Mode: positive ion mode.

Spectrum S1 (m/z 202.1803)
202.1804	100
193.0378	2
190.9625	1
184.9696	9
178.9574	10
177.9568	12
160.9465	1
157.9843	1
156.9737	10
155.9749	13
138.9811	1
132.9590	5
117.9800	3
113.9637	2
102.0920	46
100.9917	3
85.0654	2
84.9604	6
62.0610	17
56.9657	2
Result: Likely 4-Hydroxy-1-(2-hydroxyethyl)-2,2,6,6-tetramethylpiperidine, CC1(C)CC(O)CC(C)(C)N1CCO (C11H23NO2, [M+H]+). tR 5.2 min.

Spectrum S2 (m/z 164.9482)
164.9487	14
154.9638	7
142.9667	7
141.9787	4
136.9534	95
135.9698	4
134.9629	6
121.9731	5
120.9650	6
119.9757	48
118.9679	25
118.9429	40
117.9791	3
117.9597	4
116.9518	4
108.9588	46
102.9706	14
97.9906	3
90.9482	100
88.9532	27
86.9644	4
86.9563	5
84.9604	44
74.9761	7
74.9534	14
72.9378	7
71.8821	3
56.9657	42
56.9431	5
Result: Likely inorganic or metal-containing ion. Estimated probability 0.80. tR 5.3 min.

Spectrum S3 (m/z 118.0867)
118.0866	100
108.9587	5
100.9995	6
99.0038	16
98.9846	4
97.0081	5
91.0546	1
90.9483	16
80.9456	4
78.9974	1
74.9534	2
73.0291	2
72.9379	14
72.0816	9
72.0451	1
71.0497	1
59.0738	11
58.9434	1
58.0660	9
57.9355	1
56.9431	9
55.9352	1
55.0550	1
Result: Composition C5H12NO2+; not identified further. tR 5.3 min.

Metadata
Organism or sample type: Equus caballus
This injection: method: dd-MS2 acquisition; material: blood plasma
Dataset: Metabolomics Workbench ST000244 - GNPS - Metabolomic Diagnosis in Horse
Tags: Metabolomics Workbench, ST000244, comparison
Repository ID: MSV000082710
